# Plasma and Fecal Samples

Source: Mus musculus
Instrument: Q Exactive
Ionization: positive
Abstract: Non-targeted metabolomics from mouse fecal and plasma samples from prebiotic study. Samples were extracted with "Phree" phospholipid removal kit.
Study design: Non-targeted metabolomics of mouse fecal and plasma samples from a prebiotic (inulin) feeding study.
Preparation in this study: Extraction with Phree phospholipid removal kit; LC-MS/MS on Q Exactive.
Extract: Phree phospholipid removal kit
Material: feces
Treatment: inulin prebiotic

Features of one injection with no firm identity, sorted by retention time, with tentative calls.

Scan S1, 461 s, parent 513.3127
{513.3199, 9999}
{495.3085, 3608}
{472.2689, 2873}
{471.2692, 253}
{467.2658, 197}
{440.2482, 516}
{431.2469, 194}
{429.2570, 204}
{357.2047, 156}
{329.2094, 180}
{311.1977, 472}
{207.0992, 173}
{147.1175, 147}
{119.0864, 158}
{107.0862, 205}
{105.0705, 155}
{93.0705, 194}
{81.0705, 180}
Fragments with one fitting formula: 107.0862 C8H11+, 93.0705 C7H9+, 81.0705 C6H9+.

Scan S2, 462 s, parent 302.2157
{302.2157, 1000} [C16H32NO2S+ (precursor)]
{285.2416, 596}
{285.1889, 2312} [C16H29O2S+ (loss of NH3)]
{267.2317, 953}
{267.1953, 1174}
{261.1446, 592}
{249.1842, 493}
{207.1747, 4506} [C14H23O+ (loss of C2H9NOS)]
{189.1640, 6913} [C14H21+ (loss of C2H11NO2S)]
{165.1641, 9999} [C12H21+ (loss of C4H11NO2S)]
{165.1276, 424} [C11H17O+ (loss of C5H15NOS)]
{163.1487, 718} [C12H19+ (loss of C4H13NO2S)]
{161.1331, 812} [C12H17+ (loss of C4H15NO2S)]
{151.1125, 601} [C10H15O+ (loss of C6H17NOS)]
{149.1326, 1030} [C11H17+ (loss of C5H15NO2S)]
{147.1173, 1221} [C11H15+ (loss of C5H17NO2S)]
{137.0967, 680} [C9H13O+ (loss of C7H19NOS)]
{135.1171, 725} [C10H15+ (loss of C6H17NO2S)]
{133.1017, 2257} [C10H13+ (loss of C6H19NO2S)]
{123.1173, 1782} [C9H15+ (loss of C7H17NO2S)]
{123.0809, 657} [C8H11O+ (loss of C8H21NOS)]
{121.1015, 1174} [C9H13+ (loss of C7H19NO2S)]
{119.0860, 1543} [C9H11+ (loss of C7H21NO2S)]
{109.1017, 5810} [C8H13+ (loss of C8H19NO2S)]
{107.0861, 2070} [C8H11+ (loss of C8H21NO2S)]
{105.0707, 895} [C8H9+ (loss of C8H23NO2S)]
{102.0556, 642} [C4H8NO2+]
{97.1018, 1285} [C7H13+]
{95.0862, 4687} [C7H11+]
{93.0704, 1081} [C7H9+]
{91.0549, 763} [C7H7+]
{85.1019, 476} [C6H13+]
{85.0657, 510} [C5H9O+]
{83.0864, 1493} [C6H11+]
{81.0706, 4348} [C6H9+]
{79.0549, 500} [C6H7+]
Best ion formula, uncertain: C16H32NO2S+.

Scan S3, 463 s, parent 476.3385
{476.3375, 5375} [C28H46NO5+ (precursor)]
{458.3270, 9999} [C28H44NO4+ (loss of H2O)]
{441.3006, 1438} [C28H41O4+ (loss of H2O + NH3)]
{440.3167, 1460} [C28H42NO3+ (loss of 2 H2O)]
{435.2488, 4938}
{423.2897, 506} [C28H39O3+ (loss of 2 H2O + NH3)]
Ion formula C28H46NO5+; adduct and structure open. This scan alone may not settle the call.

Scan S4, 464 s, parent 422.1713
{422.1714, 5595} [C23H24N3O5+ (precursor)]
{404.1609, 534} [C23H22N3O4+ (loss of H2O)]
{376.1659, 1737} [C22H22N3O3+ (loss of CH2O2)]
{309.0872, 7836} [C17H13N2O4+ (loss of C6H11NO)]
{281.0923, 5190} [C16H13N2O3+ (loss of C7H11NO2)]
{263.0818, 9999} [C16H11N2O2+ (loss of C7H13NO3)]
{206.0841, 406}
Ion C23H24N3O5+, likely [M+H]+ of C23H23N3O5; structure open.
Ranked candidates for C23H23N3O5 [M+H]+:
- CC(C)CC(NC(=O)c1cc2c([nH]c3ccccc32)c(-c2ccc(CO)o2)n1)C(=O)O (in silico): 0.11
- CCC(C)C(NC(=O)c1cc2c([nH]c3ccccc32)c(-c2ccc(CO)o2)n1)C(=O)O (in silico): 0.08
- other: 0.81

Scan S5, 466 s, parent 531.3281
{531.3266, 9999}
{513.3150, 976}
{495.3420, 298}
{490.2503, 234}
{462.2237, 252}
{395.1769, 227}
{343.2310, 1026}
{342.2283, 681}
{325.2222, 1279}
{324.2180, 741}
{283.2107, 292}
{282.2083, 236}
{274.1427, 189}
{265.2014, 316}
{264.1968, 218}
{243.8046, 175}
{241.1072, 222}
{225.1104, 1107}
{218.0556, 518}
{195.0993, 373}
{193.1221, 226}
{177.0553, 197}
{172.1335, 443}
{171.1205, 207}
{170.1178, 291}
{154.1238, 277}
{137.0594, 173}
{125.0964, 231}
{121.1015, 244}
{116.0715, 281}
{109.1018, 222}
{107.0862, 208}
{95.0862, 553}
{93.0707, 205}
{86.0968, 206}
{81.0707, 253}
Fragments with one fitting formula: 154.1238 C9H16NO+, 125.0964 C8H13O+, 121.1015 C9H13+, 116.0715 C5H10NO2+, 109.1018 C8H13+, 107.0862 C8H11+, 95.0862 C7H11+, 93.0707 C7H9+, 86.0968 C5H12N+, 81.0707 C6H9+. Possible markers: 86.0968 (leucine or isoleucine immonium).

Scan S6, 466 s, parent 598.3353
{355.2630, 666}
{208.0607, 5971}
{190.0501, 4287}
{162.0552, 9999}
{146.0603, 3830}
Tentative formulas, best first: C27H53NO11P+ 0.67; C32H49NNaO8+ 0.14. If right, neutral C27H52NO11P, [M+H]+. Assuming C27H53NO11P+: assigned ions: 208.0607 C10H10NO4+, 190.0501 C10H8NO3+, 162.0552 C9H8NO2+, 146.0603 C9H8NO+.

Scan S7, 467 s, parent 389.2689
{389.2690, 9140} [C24H37O4+ (precursor)]
{371.2582, 8134} [C24H35O3+ (loss of H2O)]
{353.2476, 9999} [C24H33O2+ (loss of 2 H2O)]
{335.2370, 6376} [C24H31O+ (loss of 3 H2O)]
{325.2522, 1049} [C23H33O+ (loss of CH2O2 + H2O)]
{317.2266, 1132} [C24H29+ (loss of H8O4)]
{307.2408, 895}
{229.1589, 1063} [C16H21O+ (loss of C8H16O3)]
{213.1639, 772} [C16H21+ (loss of C8H16O4)]
{211.1483, 1141} [C16H19+ (loss of C8H18O4)]
{197.1324, 773} [C15H17+ (loss of C9H20O4)]
{189.1275, 1168} [C13H17O+]
{177.1275, 2221} [C12H17O+]
{175.1121, 908} [C12H15O+]
{171.1171, 837} [C13H15+]
{163.1118, 957} [C11H15O+]
{161.1325, 930} [C12H17+]
{159.1170, 2224} [C12H15+]
{157.1013, 1144} [C12H13+]
{149.0963, 1022} [C10H13O+]
{147.1169, 1695} [C11H15+]
{145.1013, 1420} [C11H13+]
{135.1170, 1061} [C10H15+]
{133.1014, 1319} [C10H13+]
{123.0807, 1235} [C8H11O+]
{121.1015, 1132} [C9H13+]
{121.0650, 799} [C8H9O+]
{119.0859, 1083} [C9H11+]
{109.1017, 801} [C8H13+]
{109.0652, 4016} [C7H9O+]
{107.0860, 1182} [C8H11+]
{105.0704, 972} [C8H9+]
{97.0653, 5912} [C6H9O+]
{95.0861, 1351} [C7H11+]
{93.0704, 919} [C7H9+]
{81.0706, 1121} [C6H9+]
Likely 7alpha-hydroxy-3-oxochol-4-en-24-oate, CC(CCC(=O)O)C1CCC2C3C(O)CC4=CC(=O)CCC4(C)C3CCC12C or a close isomer (C24H36O4, [M+H]+). Likely class: Steroids and steroid derivatives.
Ranked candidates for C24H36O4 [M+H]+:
- 7alpha-hydroxy-3-oxochol-4-en-24-oate, CC(CCC(=O)O)C1CCC2C3C(O)CC4=CC(=O)CCC4(C)C3CCC12C: 0.44
- 6beta-Hydroxy-3-oxochol-4-en-24-oic Acid, CC(CCC(=O)O)C1CCC2C3CC(O)C4=CC(=O)CCC4(C)C3CCC12C: 0.05
- CC(CCC(=O)O)C1CCC2C3CCC4=CC(=O)CCC4(C)C3(O)CCC12C: 0.04
- other: 0.47

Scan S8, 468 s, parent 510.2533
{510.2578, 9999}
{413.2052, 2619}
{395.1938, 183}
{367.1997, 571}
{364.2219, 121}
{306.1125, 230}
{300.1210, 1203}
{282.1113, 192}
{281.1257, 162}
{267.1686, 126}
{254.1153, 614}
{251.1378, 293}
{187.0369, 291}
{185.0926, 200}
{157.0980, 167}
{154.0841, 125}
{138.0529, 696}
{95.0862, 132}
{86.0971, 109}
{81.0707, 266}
Fragments with one fitting formula: 95.0862 C7H11+, 81.0707 C6H9+.

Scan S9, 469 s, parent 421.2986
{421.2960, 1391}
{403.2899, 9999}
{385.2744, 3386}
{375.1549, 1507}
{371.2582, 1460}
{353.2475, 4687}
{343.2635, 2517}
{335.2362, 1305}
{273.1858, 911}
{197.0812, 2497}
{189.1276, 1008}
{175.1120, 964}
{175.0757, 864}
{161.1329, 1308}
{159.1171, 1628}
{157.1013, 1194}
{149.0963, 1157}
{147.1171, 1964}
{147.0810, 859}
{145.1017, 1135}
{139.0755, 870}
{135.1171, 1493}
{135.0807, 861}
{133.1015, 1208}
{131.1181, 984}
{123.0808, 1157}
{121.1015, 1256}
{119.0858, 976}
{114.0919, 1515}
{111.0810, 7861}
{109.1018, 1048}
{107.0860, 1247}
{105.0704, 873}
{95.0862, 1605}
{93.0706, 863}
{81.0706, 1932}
Mass differences fit H2O to 403.2899. Fragments with one fitting formula: 161.1329 C12H17+, 159.1171 C12H15+, 157.1013 C12H13+, 147.1171 C11H15+, 145.1017 C11H13+, 135.1171 C10H15+, 135.0807 C9H11O+, 133.1015 C10H13+, 131.1181 C6H15N2O+, 123.0808 C8H11O+, 121.1015 C9H13+, 119.0858 C9H11+, 114.0919 C6H12NO+, 111.0810 C7H11O+, 109.1018 C8H13+, 107.0860 C8H11+, 105.0704 C8H9+, 95.0862 C7H11+, 93.0706 C7H9+, 81.0706 C6H9+.

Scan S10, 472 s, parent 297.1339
{250.9390, 1001}
{233.1301, 1593}
{232.9286, 1352}
{224.1248, 1710}
{215.1197, 932}
{206.1140, 510}
{133.0651, 9999} [C9H9O+ (loss of C6H12O5)]
{95.0862, 458} [C7H11+]
{81.0706, 420} [C6H9+]
Ion C15H21O6+, likely [M+H]+ of C15H20O6; structure open. This scan alone may not settle the call.

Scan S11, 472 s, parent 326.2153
{205.1954, 818} [C15H25+ (piece *CC=C(C)CCC=C(C)CCC=C(C)C)]
{163.1481, 419} [C12H19+ (loss of C6H13NO2S)]
{149.1328, 4631} [C11H17+ (loss of C7H15NO2S)]
{137.1327, 1273} [C10H17+ (piece *CC=C(C)CCC=C(C)C)]
{135.1171, 2192} [C10H15+ (loss of C8H17NO2S)]
{123.1172, 2438} [C9H15+ (piece *C=C(C)CCC=C(C)C)]
{122.0274, 5600} [C3H8NO2S+]
{121.1016, 3664} [C9H13+]
{111.1173, 547} [C8H15+]
{109.1017, 4013} [C8H13+]
{107.0860, 2049} [C8H11+]
{97.1018, 440} [C7H13+]
{95.0862, 5346} [C7H11+]
{93.0705, 1899} [C7H9+]
{88.0222, 433} [C3H6NS+]
{83.0863, 601} [C6H11+ (piece *CCC=C(C)C)]
{81.0706, 9999} [C6H9+]
{79.0550, 731} [C6H7+]
{76.0223, 449} [C2H6NS+]
Likely S-farnesylcysteine, CC(C)=CCCC(C)=CCCC(C)=CCSCC(N)C(=O)O (C18H31NO2S, [M+H]+). Likely class: Prenol lipids.
Ranked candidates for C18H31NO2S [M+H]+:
- S-farnesylcysteine, CC(C)=CCCC(C)=CCCC(C)=CCSCC(N)C(=O)O: 0.70
- CC(C)=CCCC(C)=CCCC(C)=CCNC(CS)C(=O)O: 0.08
- other: 0.22

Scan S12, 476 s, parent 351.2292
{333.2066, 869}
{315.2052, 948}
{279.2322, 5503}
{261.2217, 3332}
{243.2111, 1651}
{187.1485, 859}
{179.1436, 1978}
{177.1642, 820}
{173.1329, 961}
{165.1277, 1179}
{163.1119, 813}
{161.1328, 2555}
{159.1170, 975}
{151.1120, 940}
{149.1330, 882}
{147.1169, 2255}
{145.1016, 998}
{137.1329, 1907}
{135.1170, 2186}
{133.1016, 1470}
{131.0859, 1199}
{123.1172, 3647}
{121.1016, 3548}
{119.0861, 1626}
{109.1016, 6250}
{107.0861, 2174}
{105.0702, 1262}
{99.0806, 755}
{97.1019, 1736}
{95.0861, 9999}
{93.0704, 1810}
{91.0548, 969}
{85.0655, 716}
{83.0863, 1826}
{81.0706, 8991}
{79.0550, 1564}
Fragments with one fitting formula: 173.1329 C13H17+, 161.1328 C12H17+, 159.1170 C12H15+, 149.1330 C11H17+, 147.1169 C11H15+, 145.1016 C11H13+, 137.1329 C10H17+, 135.1170 C10H15+, 133.1016 C10H13+, 131.0859 C10H11+, 123.1172 C9H15+, 121.1016 C9H13+, 119.0861 C9H11+, 109.1016 C8H13+, 107.0861 C8H11+, 105.0702 C8H9+, 99.0806 C6H11O+, 97.1019 C7H13+, 95.0861 C7H11+, 93.0704 C7H9+, 91.0548 C7H7+, 85.0655 C5H9O+, 83.0863 C6H11+, 81.0706 C6H9+, 79.0550 C6H7+. Tentative formulas, best first: C19H31N2O4+ 0.42.

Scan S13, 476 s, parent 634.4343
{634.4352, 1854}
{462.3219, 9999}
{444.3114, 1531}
Tentative formulas, best first: C36H60NO8+ 0.18.

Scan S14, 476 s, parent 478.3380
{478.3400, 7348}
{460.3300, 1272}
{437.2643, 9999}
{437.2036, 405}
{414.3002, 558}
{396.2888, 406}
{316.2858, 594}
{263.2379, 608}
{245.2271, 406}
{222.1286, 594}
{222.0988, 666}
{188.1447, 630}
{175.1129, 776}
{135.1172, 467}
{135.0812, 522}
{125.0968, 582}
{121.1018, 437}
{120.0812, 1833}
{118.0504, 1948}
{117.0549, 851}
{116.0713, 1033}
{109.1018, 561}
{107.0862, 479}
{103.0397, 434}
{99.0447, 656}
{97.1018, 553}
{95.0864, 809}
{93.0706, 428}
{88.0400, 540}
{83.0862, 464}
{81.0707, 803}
Best ion formula, uncertain: C24H48NO8+. Another ion of the same compound would help confirm this.

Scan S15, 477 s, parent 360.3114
{358.2243, 2111}
{297.2430, 4828} [C18H33O3+ (loss of C2H9NO)]
{293.2106, 2251}
{282.0287, 3260}
{279.2316, 9999} [C18H31O2+ (loss of C2H11NO2)]
{264.0182, 2517}
{261.2220, 4854} [C18H29O+ (loss of C2H13NO3)]
{243.2110, 1983} [C18H27+ (loss of C2H15NO4)]
{211.1325, 5925}
{193.1228, 3025} [C12H17O2+ (loss of C8H25NO2)]
{173.1178, 2643} [C9H17O3+ (loss of C11H25NO)]
{171.1381, 4113} [C10H19O2+ (loss of C10H23NO2)]
{161.1325, 2149} [C12H17+ (loss of C8H25NO4)]
{151.1493, 1355} [C11H19+]
{147.1171, 2589} [C11H15+]
{139.1117, 2203} [C9H15O+]
{133.1013, 1979} [C10H13+]
{131.0853, 1290} [C10H11+]
{123.1172, 3767} [C9H15+]
{121.1014, 3163} [C9H13+]
{119.0859, 2073} [C9H11+]
{109.1015, 6051} [C8H13+]
{107.0857, 1752} [C8H11+]
{97.1018, 1875} [C7H13+]
{95.0863, 5624} [C7H11+]
{93.0704, 1541} [C7H9+]
{83.0864, 1659} [C6H11+]
{81.0707, 5852} [C6H9+]
{79.0551, 1197} [C6H7+]
Best ion formula, uncertain: C20H42NO4+.

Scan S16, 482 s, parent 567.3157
{339.1711, 4155} [C20H23N2O3+]
{311.1750, 967} [C19H23N2O2+]
{229.1555, 829} [C11H21N2O3+]
{226.0867, 9999} [C14H12NO2+]
{198.0917, 6806} [C13H12NO+]
{116.0711, 1611} [C5H10NO2+]
{86.0971, 4148} [C5H12N+]
Best ion formula, uncertain: C31H43N4O6+. This scan alone may not settle the call.
